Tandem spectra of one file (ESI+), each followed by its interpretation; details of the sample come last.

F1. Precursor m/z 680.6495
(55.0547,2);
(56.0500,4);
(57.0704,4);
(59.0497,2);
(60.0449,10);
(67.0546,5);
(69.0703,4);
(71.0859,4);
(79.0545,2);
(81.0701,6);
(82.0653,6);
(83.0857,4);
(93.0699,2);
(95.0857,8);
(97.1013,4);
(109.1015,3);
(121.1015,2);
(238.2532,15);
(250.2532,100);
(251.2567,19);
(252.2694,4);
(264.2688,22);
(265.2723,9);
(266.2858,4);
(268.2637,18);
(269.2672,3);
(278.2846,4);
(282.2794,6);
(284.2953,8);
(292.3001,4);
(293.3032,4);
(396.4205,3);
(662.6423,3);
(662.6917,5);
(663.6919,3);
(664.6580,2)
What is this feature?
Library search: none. Formula candidates: C45H82N3O+ 0.12. Small ions: 95.0857 C7H11+, 82.0653 C5H8N+, 81.0701 C6H9+, 67.0546 C5H7+, 60.0449 C2H6NO+. RT = 7.5 min

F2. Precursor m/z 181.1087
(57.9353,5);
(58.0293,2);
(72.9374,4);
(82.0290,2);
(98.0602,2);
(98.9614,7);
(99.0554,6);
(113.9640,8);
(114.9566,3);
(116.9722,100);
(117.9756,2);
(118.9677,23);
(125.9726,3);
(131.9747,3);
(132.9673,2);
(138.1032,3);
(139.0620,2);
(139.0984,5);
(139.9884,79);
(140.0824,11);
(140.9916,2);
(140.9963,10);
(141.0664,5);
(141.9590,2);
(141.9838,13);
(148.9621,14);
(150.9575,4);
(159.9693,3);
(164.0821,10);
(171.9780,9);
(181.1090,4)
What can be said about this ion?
Ion formula probably C8H13N4O+. Another ion of the same compound would help confirm this. Much of the strong signal is not assigned to this ion. RT = 7.5 min

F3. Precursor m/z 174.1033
(82.0528,19);
(84.0446,22);
(88.0217,76);
(91.0545,9) <C7H7+>;
(93.0449,12) <C5H5N2+>;
(94.0401,27) <C4H4N3+>;
(95.0242,33);
(95.0606,28) <C5H7N2+>;
(107.0606,13) <C6H7N2+>;
(108.0810,10) <C7H10N+>;
(109.0764,20) <C6H9N2+>;
(110.0715,18) <C5H8N3+>;
(119.0607,9) <C7H7N2+>;
(123.0794,9);
(130.0327,24);
(133.0766,11) <C8H9N2+>;
(134.0719,100) <C7H8N3+>;
(135.0560,43);
(135.0672,60);
(135.0922,49) <C8H11N2+>;
(136.0513,40);
(136.0626,12);
(136.0762,30);
(136.0876,95) <C7H10N3+>;
(137.0464,13);
(137.0715,13);
(137.0956,13);
(148.0875,25) <C8H10N3+>;
(149.0716,10);
(149.0825,13);
(150.1031,22);
(158.0716,36) <C9H8N3+>;
(159.0669,9);
(159.0919,9);
(160.0871,24) <C9H10N3+>;
(161.0713,10)
Annotation?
Ion formula probably C10H12N3+. This spectrum alone may not be enough to confirm it. RT = 7.0 min

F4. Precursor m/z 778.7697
(56.0500,2);
(57.0704,2);
(67.0546,3);
(69.0703,2);
(81.0702,4);
(82.0654,4) <C5H8N+>;
(83.0858,2);
(93.0701,2);
(95.0857,4);
(184.0741,6);
(236.2376,6) <C16H30N+>;
(250.2534,12) <C17H32N+>;
(251.2566,2);
(252.2690,12) <C17H34N+>;
(264.2690,100) <C18H34N+>;
(265.2724,20);
(282.2796,11) <C18H36NO+>;
(292.3005,7) <C20H38N+>;
(520.5101,2)
What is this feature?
Ion formula probably C50H100NO4+. RT = 7.1 min

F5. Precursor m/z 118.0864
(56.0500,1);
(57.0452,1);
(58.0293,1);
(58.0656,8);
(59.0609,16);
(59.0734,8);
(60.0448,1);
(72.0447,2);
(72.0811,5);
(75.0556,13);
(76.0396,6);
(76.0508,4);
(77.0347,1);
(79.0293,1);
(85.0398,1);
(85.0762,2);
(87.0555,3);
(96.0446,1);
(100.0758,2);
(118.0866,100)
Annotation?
Ion formula C5H12NO2+; adduct and structure open. RT = 7.3 min

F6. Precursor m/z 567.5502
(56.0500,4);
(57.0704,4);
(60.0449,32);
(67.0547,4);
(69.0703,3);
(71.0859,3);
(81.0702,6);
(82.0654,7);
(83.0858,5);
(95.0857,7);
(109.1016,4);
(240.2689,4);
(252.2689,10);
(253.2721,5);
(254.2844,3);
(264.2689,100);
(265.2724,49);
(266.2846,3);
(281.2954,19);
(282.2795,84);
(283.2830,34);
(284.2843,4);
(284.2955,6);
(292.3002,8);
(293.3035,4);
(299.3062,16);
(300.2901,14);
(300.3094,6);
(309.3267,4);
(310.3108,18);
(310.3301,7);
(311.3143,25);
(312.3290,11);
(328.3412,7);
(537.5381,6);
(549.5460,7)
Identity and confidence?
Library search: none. No formula scored well. Small ions: 95.0857 C7H11+, 83.0858 C6H11+, 82.0654 C5H8N+, 81.0702 C6H9+, 60.0449 C2H6NO+. RT = 6.5 min

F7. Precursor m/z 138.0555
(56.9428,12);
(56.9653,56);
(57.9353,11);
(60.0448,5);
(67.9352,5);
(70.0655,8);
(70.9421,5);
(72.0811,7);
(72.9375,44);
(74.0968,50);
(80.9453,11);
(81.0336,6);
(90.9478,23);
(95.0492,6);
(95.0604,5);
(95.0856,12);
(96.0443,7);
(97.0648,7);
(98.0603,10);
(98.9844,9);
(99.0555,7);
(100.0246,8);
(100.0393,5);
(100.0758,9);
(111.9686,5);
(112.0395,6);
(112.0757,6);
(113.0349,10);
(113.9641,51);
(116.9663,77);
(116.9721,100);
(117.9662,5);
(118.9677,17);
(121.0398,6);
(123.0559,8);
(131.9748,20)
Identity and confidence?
Ion formula C7H8NO2+; adduct and structure open. May be an in-source fragment. Much of the strong signal is not assigned to this ion. RT = 8.1 min

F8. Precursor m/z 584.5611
(55.0547,10) <C4H7+>;
(57.0704,13) <C4H9+>;
(60.0449,57) <C2H6NO+>;
(67.0546,19) <C5H7+>;
(69.0703,21) <C5H9+>;
(70.0655,20) <C4H8N+>;
(71.0858,10) <C5H11+>;
(81.0701,28) <C6H9+>;
(83.0857,19) <C6H11+>;
(85.1013,7) <C6H13+>;
(95.0857,43) <C7H11+>;
(97.1013,21) <C7H13+>;
(109.1014,17) <C8H13+>;
(111.1171,6) <C8H15+>;
(115.0868,4);
(123.1172,7) <C9H15+>;
(135.1173,4);
(254.2845,12) <C17H36N+>;
(266.2844,65) <C18H36N+>;
(267.2879,19);
(281.2950,6);
(282.2795,29) <C18H36NO+>;
(282.2971,6);
(283.2827,25);
(284.2952,65) <C18H38NO+>;
(285.2981,12);
(300.2734,4);
(300.2902,22) <C18H38NO2+>;
(300.3099,6);
(301.2930,7);
(312.3264,6) <C20H42NO+>;
(548.5429,13) <C36H70NO2+>;
(549.5453,8);
(566.5511,100) <C36H72NO3+>;
(567.5543,41);
(568.5582,6)
What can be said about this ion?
Likely formula C36H73NO4 ([M+H]+, ion C36H74NO4+). Likely class: Sphingolipids. RT = 6.7 min

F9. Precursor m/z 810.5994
(57.0704,3);
(59.0497,2);
(60.0813,3);
(67.0547,3);
(69.0703,5) <C5H9+>;
(71.0860,3);
(81.0702,10) <C6H9+>;
(83.0858,4) <C6H11+>;
(86.0966,23) <C5H12N+>;
(93.0701,3);
(95.0857,10) <C7H11+>;
(97.1014,3);
(109.1015,5) <C8H13+>;
(121.1017,3);
(123.1173,2);
(125.0002,4) <C2H6O4P+>;
(135.1175,3);
(146.9824,31);
(149.1329,3);
(184.0741,100) <C5H15NO4P+>;
(185.0776,3);
(197.0818,15) <C10H13O4+>;
(264.2694,7) <C18H34N+>;
(627.5343,3)
Annotation?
Likely formula C46H84NO8P ([M+H]+, ion C46H85NO8P+). Likely class: Glycerophospholipids. RT = 7.0 min

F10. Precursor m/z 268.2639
(55.0548,12) <C4H7+>;
(57.0704,21) <C4H9+>;
(60.0449,26) <C2H6NO+>;
(69.0703,40) <C5H9+>;
(71.0859,12) <C5H11+>;
(72.0812,2) <C4H10N+>;
(80.9481,3);
(81.0702,2) <C6H9+>;
(83.0858,38) <C6H11+>;
(84.9600,3);
(85.1014,10) <C6H13+>;
(86.0605,2) <C4H8NO+>;
(86.0968,3) <C5H12N+>;
(95.0859,4) <C7H11+>;
(97.1014,23) <C7H13+>;
(107.0858,3) <C8H11+>;
(109.1016,3) <C8H13+>;
(111.1172,14) <C8H15+>;
(113.9641,11);
(116.9723,3);
(119.0859,3) <C9H11+>;
(125.1331,11) <C9H17+>;
(131.9749,4);
(135.1180,3) <C10H15+>;
(136.0626,4);
(139.1488,2) <C10H19+>;
(150.0547,2);
(155.9751,4);
(172.9783,5);
(226.2534,34) <C15H32N+>;
(227.1175,3);
(227.2565,4);
(228.2324,3) <C14H30NO+>;
(241.8132,3);
(248.8785,2);
(268.2639,100) <C17H34NO+ (precursor)>
Which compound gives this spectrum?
Ion formula probably C17H34NO+. RT = 7.8 min

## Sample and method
Mass spectrometer: Q-Exactive
Study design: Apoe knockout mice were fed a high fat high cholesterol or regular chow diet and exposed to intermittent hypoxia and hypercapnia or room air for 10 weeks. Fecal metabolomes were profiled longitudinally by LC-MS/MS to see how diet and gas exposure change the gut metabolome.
Run type: blank
Study: ApoEKO IHC mousegut
Accession: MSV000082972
